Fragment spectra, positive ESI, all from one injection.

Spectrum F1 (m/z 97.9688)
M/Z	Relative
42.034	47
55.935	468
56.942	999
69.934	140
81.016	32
Likely inorganic or metal-containing ion.

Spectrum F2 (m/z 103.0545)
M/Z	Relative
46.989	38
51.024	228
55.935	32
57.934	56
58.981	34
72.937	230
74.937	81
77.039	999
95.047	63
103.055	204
Ion formula probably C8H7+. The call may need more than this one scan.
Peaks: 51.024 C4H3+ loss of C4H4 | 77.039 C6H5+ loss of C2H2 | 103.055 C8H7+ precursor

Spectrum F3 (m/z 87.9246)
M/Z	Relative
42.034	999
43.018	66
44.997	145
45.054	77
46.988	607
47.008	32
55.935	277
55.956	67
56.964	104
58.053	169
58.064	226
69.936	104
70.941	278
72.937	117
Likely inorganic or metal-containing ion.

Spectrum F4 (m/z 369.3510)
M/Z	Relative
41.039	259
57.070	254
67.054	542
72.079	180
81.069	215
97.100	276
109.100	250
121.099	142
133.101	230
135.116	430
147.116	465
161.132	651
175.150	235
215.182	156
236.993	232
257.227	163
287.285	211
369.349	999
Ion formula probably C27H45+.
Peaks: 41.039 C3H5+ | 57.070 C4H9+ | 67.054 C5H7+ | 81.069 C6H9+ | 133.101 C10H13+ | 135.116 C10H15+ | 147.116 C11H15+ | 161.132 C12H17+ | 257.227 C19H29+ | 369.349 C27H45+ precursor

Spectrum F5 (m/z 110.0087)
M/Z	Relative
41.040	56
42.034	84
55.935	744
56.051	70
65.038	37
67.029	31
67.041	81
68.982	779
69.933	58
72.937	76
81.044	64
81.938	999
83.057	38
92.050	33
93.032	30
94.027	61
Likely inorganic or metal-containing ion.

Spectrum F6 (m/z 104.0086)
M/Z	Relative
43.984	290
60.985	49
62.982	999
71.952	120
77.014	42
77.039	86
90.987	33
Likely inorganic or metal-containing ion.

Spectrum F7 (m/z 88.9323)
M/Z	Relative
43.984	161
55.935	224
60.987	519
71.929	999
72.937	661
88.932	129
Likely inorganic or metal-containing ion.

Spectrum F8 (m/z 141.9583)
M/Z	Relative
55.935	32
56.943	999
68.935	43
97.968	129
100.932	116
Likely inorganic or metal-containing ion.

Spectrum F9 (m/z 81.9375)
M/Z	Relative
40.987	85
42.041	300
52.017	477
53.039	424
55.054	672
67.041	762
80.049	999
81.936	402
Unknown.

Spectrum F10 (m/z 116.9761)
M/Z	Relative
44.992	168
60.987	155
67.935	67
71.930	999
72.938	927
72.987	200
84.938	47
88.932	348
Likely inorganic or metal-containing ion.

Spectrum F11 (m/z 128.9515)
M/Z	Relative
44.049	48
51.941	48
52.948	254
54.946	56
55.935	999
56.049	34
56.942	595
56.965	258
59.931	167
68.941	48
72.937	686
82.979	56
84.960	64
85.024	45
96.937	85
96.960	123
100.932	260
Likely inorganic or metal-containing ion.

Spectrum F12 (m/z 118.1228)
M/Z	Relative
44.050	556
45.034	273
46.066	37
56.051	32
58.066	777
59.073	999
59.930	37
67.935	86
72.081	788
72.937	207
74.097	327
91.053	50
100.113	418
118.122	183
[M+H]+ of C6H15NO, probably N,N-Diethylethanolamine, CCN(CC)CCO. Likely class: Organonitrogen compounds.
Structure candidates for C6H15NO [M+H]+, most likely first: N,N-Diethylethanolamine, CCN(CC)CCO: 0.79 | none of these: 0.21
Peaks: 44.050 C2H6N+ loss of C4H10O | 45.034 C2H5O+ loss of C4H11N | 58.066 C3H8N+ loss of C3H8O | 72.081 C4H10N+ loss of C2H6O | 74.097 C4H12N+ loss of C2H4O | 100.113 C6H14N+ loss of H2O | 118.122 C6H16NO+ precursor

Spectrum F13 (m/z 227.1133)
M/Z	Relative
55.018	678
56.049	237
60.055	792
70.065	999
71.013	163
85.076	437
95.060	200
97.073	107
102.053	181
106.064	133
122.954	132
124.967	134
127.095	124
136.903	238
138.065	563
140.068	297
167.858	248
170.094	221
Likely formula C9H14N4O3 ([M+H]+, ion C9H15N4O3+).
Structure candidates for C9H14N4O3 [M+H]+, most likely first: Nimorazole, O=[N+]([O-])c1cncn1CCN1CCOCC1: 0.35 | none of these: 0.65
Peaks: 55.018 C3H3O+ | 56.049 C3H6N+ | 70.065 C4H8N+ | 71.013 C3H3O2+ | 85.076 C4H9N2+ | 95.060 C5H7N2+ | 138.065 C6H8N3O+ loss of C3H7NO2 | 140.068 C5H8N4O+•

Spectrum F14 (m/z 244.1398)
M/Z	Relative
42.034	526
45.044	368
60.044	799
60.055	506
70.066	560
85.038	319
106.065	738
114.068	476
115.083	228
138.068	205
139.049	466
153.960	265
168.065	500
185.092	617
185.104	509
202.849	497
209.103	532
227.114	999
Losses from the precursor: NH3 to 227.114, H2O + NH3 to 209.103. Ranked ion formulas (unconfirmed): C9H18N5O3+, score 0.85. The first would be C9H17N5O3 as [M+H]+. If C9H18N5O3+: fragments: 227.114 C9H15N4O3+, 209.103 C9H13N4O2+, 185.092 C8H13N2O3+, 139.049 C6H7N2O2+, 106.065 C7H8N+, 60.044 C2H6NO+, 42.034 C2H4N+.

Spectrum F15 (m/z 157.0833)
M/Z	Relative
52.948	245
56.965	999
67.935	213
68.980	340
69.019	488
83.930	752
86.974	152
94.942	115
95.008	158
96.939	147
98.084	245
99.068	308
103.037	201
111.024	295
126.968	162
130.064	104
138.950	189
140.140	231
Unknown.

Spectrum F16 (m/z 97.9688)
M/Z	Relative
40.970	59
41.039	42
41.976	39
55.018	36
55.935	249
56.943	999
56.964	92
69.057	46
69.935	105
Likely inorganic or metal-containing ion.

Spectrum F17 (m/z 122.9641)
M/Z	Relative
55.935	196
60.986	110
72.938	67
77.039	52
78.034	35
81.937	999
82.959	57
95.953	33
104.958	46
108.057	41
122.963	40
Likely inorganic or metal-containing ion.

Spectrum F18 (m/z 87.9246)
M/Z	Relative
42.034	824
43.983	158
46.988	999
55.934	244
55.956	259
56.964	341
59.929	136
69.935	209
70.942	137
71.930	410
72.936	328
Likely inorganic or metal-containing ion.

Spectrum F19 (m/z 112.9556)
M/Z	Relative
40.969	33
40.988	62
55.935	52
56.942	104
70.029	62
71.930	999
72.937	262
Likely inorganic or metal-containing ion.

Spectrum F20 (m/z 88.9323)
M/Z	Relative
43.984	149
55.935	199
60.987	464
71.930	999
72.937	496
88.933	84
Likely inorganic or metal-containing ion.

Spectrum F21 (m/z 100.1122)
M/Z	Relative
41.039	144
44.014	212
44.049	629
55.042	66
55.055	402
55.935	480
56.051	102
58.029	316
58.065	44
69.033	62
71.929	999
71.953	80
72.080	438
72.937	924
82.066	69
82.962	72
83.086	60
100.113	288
Likely formula C6H13N ([M+H]+, ion C6H14N+).

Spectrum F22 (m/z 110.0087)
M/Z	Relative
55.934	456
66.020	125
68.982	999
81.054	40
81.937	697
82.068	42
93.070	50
Likely inorganic or metal-containing ion.

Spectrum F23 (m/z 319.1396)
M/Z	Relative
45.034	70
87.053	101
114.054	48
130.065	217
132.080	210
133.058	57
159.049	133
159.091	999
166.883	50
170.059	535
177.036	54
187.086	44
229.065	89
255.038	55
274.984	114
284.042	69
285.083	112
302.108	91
Low-mass fragments fit 159.091 C10H11N2+, 132.080 C9H10N+, 130.065 C9H8N+, 45.034 C2H5O+. Ranked ion formulas (unconfirmed): C15H19N4O4+, score 0.10.

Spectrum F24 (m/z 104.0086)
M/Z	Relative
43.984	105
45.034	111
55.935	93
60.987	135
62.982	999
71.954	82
Likely inorganic or metal-containing ion.

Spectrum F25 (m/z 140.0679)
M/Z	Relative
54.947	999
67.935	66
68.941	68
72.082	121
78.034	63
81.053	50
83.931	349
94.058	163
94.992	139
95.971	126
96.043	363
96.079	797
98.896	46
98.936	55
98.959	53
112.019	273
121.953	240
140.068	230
Losses from the precursor: CO2 to 96.079.

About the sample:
Species: Homo sapiens
Instrument: 6545 Q-TOF LC/MS
Dataset: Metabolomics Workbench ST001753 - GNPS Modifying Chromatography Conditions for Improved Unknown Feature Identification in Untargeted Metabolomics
Tags: GNPS
Repository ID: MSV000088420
